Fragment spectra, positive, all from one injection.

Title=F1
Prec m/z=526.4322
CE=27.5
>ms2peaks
133.0863 100
89.0604 83
65.8972 78
177.1126 31
97.0082 24
149.1176 19 [C7H17O3+]
80.9485 14
164.9209 13
327.2018 11 [C14H31O8+]
424.2710 8
443.5084 7
493.6941 7
322.9629 7
83.9227 6
518.2842 6
174.9495 6
94.9344 6
92.9060 6
165.2088 5
72.0709 5
-> Ion C27H60NO8+, likely [M+NH4]+ of C27H56O8; structure open. Class: Organooxygen compounds. A better scan would help confirm this. RT = 2.8 min.
Structure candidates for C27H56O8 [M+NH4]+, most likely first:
- CCCCCCCCCCCCCOCCOCCOCCOCCOCCOCCOCCO 0.43
- none of these 0.57

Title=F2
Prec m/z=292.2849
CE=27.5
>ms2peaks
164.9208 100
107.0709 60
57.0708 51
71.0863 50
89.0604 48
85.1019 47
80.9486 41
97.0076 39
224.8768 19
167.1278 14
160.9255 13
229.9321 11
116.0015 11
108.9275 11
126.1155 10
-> Ion C16H38NO3+, likely [M+NH4]+ of C16H34O3; structure open. RT = 2.8 min

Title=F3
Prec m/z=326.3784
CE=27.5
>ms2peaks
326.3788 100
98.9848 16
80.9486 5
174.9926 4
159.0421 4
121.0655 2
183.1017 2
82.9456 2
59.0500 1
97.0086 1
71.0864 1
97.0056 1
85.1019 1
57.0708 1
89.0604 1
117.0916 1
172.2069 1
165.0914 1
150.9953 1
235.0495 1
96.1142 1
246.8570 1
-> Tentative composition C22H48N+. This spectrum alone may not be enough to confirm it. RT = 2.8 min

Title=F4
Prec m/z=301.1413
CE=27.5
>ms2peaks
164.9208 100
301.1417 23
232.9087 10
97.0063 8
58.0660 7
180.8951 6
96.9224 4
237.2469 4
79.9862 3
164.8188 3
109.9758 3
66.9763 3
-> The ion is C16H22NaO4+. Another ion of the same compound would help confirm this. Much of the strong signal is not assigned to this ion. RT = 2.8 min

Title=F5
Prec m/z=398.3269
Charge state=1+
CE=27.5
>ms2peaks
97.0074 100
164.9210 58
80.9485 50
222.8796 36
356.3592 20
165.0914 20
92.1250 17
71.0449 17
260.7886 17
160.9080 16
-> The ion is C23H44NO4+. A better scan would help confirm this. Much of the strong signal is not assigned to this ion. RT = 2.8 min

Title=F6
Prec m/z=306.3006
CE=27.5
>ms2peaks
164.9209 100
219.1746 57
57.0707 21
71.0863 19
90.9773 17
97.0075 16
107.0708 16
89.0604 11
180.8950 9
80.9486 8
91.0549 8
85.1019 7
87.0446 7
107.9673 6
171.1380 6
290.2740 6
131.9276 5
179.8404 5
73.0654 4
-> Ion C17H40NO3+, likely [M+NH4]+ of C17H36O3; structure open. Much of the strong signal is not assigned to this ion. RT = 2.8 min

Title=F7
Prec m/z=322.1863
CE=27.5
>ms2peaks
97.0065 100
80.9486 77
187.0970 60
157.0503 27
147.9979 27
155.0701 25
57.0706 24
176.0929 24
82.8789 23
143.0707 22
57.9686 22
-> Small ions: 143.0707 C7H11O3+, 57.0706 C4H9+. No formula scored well. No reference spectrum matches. RT = 2.8 min

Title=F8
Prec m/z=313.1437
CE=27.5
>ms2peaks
91.0549 100 [C7H7+]
149.0237 29 [C8H5O3+]
159.0209 9
215.0835 8
191.0707 5 [C11H11O3+]
275.1412 4
80.9486 4
209.0814 4
57.0707 3
97.0085 2
59.0500 2
219.0785 2
98.9847 2
-> Likely Benzyl butyl phthalate, CCCCOC(=O)c1ccccc1C(=O)OCc1ccccc1 or a close isomer (C19H20O4, [M+H]+). Class: Benzene and substituted derivatives. RT = 2.8 min.
Structure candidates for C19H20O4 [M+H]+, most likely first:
- Benzyl butyl phthalate, CCCCOC(=O)c1ccccc1C(=O)OCc1ccccc1 0.83
- none of these 0.17

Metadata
Sample origin: Homo sapiens
Mass spectrometer: Thermo Q Exactive Orbitrap
Preparation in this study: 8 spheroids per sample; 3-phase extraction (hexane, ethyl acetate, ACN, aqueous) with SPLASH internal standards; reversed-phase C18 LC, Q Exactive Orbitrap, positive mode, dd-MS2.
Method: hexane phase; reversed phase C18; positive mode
Material: Adipocyte spheroids
Extract: hexane phase
Treatment: adipogenic differentiation cocktail
Time: day 6
Strain: TERT-hWA
Study: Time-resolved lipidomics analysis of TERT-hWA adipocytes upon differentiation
